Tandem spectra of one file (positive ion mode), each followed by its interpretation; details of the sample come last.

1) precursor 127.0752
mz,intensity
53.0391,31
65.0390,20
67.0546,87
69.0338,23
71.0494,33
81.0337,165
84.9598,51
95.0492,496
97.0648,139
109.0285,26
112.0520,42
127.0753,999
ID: Likely formula C7H10O2 ([M+H]+, ion C7H11O2+). Estimated probability 0.75. It comes off at 312 s.
Peak assignments: 53.0391 = C4H5+; 65.0390 = C5H5+; 67.0546 = C5H7+; 69.0338 = C4H5O+; 71.0494 = C4H7O+; 81.0337 = C5H5O+; 95.0492 = C6H7O+; 97.0648 = C6H9O+; 127.0753 = precursor

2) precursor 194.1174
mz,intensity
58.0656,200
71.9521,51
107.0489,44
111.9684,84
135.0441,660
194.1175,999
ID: [M]+ of C11H16NO2; best candidate, uncertain: (4-carboxyphenyl)methyl-trimethylazanium, C[N+](C)(C)Cc1ccc(C(=O)O)cc1. Estimated probability 0.57. It comes off at 314 s.
Chance of each structure for C11H16NO2 [M]+: (4-carboxyphenyl)methyl-trimethylazanium, C[N+](C)(C)Cc1ccc(C(=O)O)cc1 (0.57); (3-carboxyphenyl)methyl-trimethylazanium, C[N+](C)(C)Cc1cccc(C(=O)O)c1 (0.06); something else (0.37)
Peak assignments: 58.0656 = C3H8N+; 107.0489 = C7H7O+; 135.0441 = C8H7O2+; 194.1175 = precursor

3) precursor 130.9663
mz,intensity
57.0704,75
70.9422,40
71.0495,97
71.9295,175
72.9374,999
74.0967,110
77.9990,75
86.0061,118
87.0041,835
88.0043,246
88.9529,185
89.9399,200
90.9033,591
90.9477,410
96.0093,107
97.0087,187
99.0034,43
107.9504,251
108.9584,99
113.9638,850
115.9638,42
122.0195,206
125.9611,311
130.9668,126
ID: Reads as iron adduct ion (FeC2H5NO2+). Estimated probability 0.97. It comes off at 314 s.

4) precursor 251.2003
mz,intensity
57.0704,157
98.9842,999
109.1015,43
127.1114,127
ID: Composition C16H27O2+; not identified further. Some main peaks are unassigned, so the spectrum may be mixed. It comes off at 316 s.

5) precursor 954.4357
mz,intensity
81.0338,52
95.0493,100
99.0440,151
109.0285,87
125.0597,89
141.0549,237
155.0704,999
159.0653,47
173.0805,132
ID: Small ions: 155.0704 C8H11O3+, 141.0549 C7H9O3+, 125.0597 C7H9O2+, 109.0285 C6H5O2+, 99.0440 C5H7O2+, 95.0493 C6H7O+, 81.0338 C5H5O+. It comes off at 316 s.

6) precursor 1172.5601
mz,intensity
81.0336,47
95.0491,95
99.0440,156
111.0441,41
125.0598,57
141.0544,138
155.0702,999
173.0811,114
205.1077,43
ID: Small ions: 173.0811 C8H13O4+, 155.0702 C8H11O3+, 141.0544 C7H9O3+, 125.0598 C7H9O2+, 99.0440 C5H7O2+, 95.0491 C6H7O+. It comes off at 316 s.

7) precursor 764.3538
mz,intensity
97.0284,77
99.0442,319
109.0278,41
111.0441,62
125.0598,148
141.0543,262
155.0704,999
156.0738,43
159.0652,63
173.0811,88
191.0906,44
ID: Likely formula C31H54O20 ([M+NH4]+, ion C31H58NO20+). Estimated probability 0.83. It comes off at 317 s.
Peak assignments: 97.0284 = C5H5O2+; 99.0442 = C5H7O2+; 109.0278 = C6H5O2+; 111.0441 = C6H7O2+; 125.0598 = C7H9O2+; 141.0543 = C7H9O3+; 155.0704 = C8H11O3+; 159.0652 = C7H11O4+; 173.0811 = C8H13O4+; 191.0906 = C8H15O5+

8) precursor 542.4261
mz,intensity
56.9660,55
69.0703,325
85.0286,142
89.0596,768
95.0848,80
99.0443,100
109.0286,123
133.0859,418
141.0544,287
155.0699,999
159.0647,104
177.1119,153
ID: Tentative composition C27H60NO9+. The call may need more than this one scan. Estimated probability 0.68. It comes off at 317 s.
Chance of each structure for C27H56O9 [M+NH4]+: CCCOC(C)COC(C)COC(C)COC(C)COC(C)COC(C)COC(C)COC(C)CO (0.13); CC(O)COC(C)COC(C)COC(C)COC(C)COC(C)COC(C)COC(C)COC(C)C (in silico) (0.10); something else (0.77)
Peak assignments: 69.0703 = C5H9+; 85.0286 = C4H5O2+; 89.0596 = C4H9O2+; 95.0848 = C7H11+; 99.0443 = C5H7O2+; 109.0286 = C6H5O2+; 133.0859 = C6H13O3+; 141.0544 = C7H9O3+; 155.0699 = C8H11O3+; 159.0647 = C7H11O4+; 177.1119 = C8H17O4+

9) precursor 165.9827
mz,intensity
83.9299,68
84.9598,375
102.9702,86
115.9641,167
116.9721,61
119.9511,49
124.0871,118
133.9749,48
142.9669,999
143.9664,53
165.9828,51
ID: Likely inorganic or metal-containing ion. Estimated probability 0.80. It comes off at 317 s.

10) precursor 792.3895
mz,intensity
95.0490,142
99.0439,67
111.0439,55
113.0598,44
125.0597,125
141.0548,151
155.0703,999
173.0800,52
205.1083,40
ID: Small ions: 155.0703 C8H11O3+, 141.0548 C7H9O3+, 125.0597 C7H9O2+, 111.0439 C6H7O2+, 99.0439 C5H7O2+, 95.0490 C6H7O+. It comes off at 319 s.

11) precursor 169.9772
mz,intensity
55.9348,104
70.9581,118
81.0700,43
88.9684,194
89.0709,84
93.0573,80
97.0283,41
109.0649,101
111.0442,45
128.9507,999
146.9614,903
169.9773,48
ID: Likely inorganic or metal-containing ion. Estimated probability 0.80. It comes off at 320 s.

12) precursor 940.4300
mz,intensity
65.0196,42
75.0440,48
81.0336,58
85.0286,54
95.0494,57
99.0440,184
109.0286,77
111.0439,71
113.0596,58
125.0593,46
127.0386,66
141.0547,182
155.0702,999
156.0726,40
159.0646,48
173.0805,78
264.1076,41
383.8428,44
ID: Small ions: 155.0702 C8H11O3+, 141.0547 C7H9O3+, 127.0386 C6H7O3+, 113.0596 C6H9O2+, 111.0439 C6H7O2+, 109.0286 C6H5O2+, 99.0440 C5H7O2+, 95.0494 C6H7O+, 85.0286 C4H5O2+, 81.0336 C5H5O+. It comes off at 320 s.

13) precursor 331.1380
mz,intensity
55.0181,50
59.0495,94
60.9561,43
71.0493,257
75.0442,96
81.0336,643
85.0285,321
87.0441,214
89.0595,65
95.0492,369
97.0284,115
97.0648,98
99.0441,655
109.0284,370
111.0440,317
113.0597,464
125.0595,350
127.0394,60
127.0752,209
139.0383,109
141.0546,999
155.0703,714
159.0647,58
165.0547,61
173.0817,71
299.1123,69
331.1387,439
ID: Tentative composition C15H23O8+. Estimated probability 0.59. It comes off at 322 s.
Peak assignments: 55.0181 = C3H3O+; 59.0495 = C3H7O+; 71.0493 = C4H7O+; 75.0442 = C3H7O2+; 81.0336 = C5H5O+; 85.0285 = C4H5O2+; 87.0441 = C4H7O2+; 89.0595 = C4H9O2+; 95.0492 = C6H7O+; 97.0284 = C5H5O2+; 97.0648 = C6H9O+; 99.0441 = C5H7O2+; 109.0284 = C6H5O2+; 111.0440 = C6H7O2+; 113.0597 = C6H9O2+; 125.0595 = C7H9O2+; 127.0394 = C6H7O3+; 127.0752 = C7H11O2+; 139.0383 = C7H7O3+; 141.0546 = C7H9O3+; 155.0703 = C8H11O3+; 159.0647 = C7H11O4+; 165.0547 = C9H9O3+; 173.0817 = C8H13O4+; 299.1123 = C14H19O7+; 331.1387 = precursor

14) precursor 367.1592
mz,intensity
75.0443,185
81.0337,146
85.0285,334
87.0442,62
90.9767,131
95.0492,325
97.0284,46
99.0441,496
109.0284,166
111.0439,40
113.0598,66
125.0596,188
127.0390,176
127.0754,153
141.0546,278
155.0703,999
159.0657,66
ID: Tentative composition C15H27O10+. Estimated probability 0.88. It comes off at 323 s.
Peak assignments: 75.0443 = C3H7O2+; 81.0337 = C5H5O+; 85.0285 = C4H5O2+; 87.0442 = C4H7O2+; 95.0492 = C6H7O+; 97.0284 = C5H5O2+; 99.0441 = C5H7O2+; 109.0284 = C6H5O2+; 111.0439 = C6H7O2+; 113.0598 = C6H9O2+; 125.0596 = C7H9O2+; 127.0390 = C6H7O3+; 127.0754 = C7H11O2+; 141.0546 = C7H9O3+; 155.0703 = C8H11O3+; 159.0657 = C7H11O4+

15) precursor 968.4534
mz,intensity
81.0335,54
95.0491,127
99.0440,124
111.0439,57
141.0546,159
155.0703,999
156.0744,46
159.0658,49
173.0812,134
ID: Small ions: 155.0703 C8H11O3+, 141.0546 C7H9O3+, 111.0439 C6H7O2+, 99.0440 C5H7O2+, 95.0491 C6H7O+, 81.0335 C5H5O+. It comes off at 323 s.

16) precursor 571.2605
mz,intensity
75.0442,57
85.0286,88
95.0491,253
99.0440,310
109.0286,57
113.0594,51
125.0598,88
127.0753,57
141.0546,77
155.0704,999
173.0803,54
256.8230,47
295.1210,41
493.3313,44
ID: Likely formula C24H42O15 ([M+H]+, ion C24H43O15+). Estimated probability 0.74. It comes off at 324 s.
Chance of each structure for C24H44O16 [M+H-H2O]+: COCC1OC(OC2C(COC)OC(OC3C(COC)OC(O)C(OC)C3O)C(OC)C2O)C(OC)C(O)C1O (0.14); COCC1OC(OC2C(COC)OC(OC3C(COC)OC(O)C(O)C3OC)C(O)C2OC)C(O)C(OC)C1O (0.06); COC1C(O)OC(CO)C(OC2OC(CO)C(OC3OC(CO)C(O)C(OC)C3OC)C(OC)C2OC)C1OC (0.04); something else (0.76)
Peak assignments: 75.0442 = C3H7O2+; 85.0286 = C4H5O2+; 95.0491 = C6H7O+; 99.0440 = C5H7O2+; 109.0286 = C6H5O2+; 113.0594 = C6H9O2+; 125.0598 = C7H9O2+; 127.0753 = C7H11O2+; 141.0546 = C7H9O3+; 155.0704 = C8H11O3+; 173.0803 = C8H13O4+

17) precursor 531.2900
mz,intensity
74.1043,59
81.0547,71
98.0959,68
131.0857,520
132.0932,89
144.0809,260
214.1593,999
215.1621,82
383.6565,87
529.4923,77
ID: Small ions: 144.0809 C10H10N+, 131.0857 C10H11+, 98.0959 C6H12N+. It comes off at 324 s.

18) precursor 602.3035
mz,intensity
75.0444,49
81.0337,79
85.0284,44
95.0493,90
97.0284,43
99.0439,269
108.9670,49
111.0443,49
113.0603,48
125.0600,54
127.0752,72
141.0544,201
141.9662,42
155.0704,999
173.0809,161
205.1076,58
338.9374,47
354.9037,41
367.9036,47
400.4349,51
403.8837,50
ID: Likely formula C25H44O15 ([M+NH4]+, ion C25H48NO15+). Estimated probability 0.88. It comes off at 326 s.
Peak assignments: 75.0444 = C3H7O2+; 81.0337 = C5H5O+; 85.0284 = C4H5O2+; 95.0493 = C6H7O+; 97.0284 = C5H5O2+; 99.0439 = C5H7O2+; 111.0443 = C6H7O2+; 113.0603 = C6H9O2+; 125.0600 = C7H9O2+; 127.0752 = C7H11O2+; 141.0544 = C7H9O3+; 155.0704 = C8H11O3+; 173.0809 = C8H13O4+; 205.1076 = C9H17O5+

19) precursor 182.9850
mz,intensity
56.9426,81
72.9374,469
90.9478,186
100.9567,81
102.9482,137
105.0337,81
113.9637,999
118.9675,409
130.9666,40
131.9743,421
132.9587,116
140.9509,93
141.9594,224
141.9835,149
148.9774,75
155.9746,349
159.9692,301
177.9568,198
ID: Likely inorganic or metal-containing ion. Estimated probability 0.80. It comes off at 326 s.

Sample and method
Source: Homo sapiens
Acquired on: Q Exactive
Study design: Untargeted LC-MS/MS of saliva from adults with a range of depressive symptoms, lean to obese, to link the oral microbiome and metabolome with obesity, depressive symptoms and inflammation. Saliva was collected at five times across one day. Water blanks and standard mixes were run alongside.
Extract: 80% methanol
Material: saliva
Time: 12:00 h
Study: SEED - Saliva Dataset
Tags: saliva, human, SEED
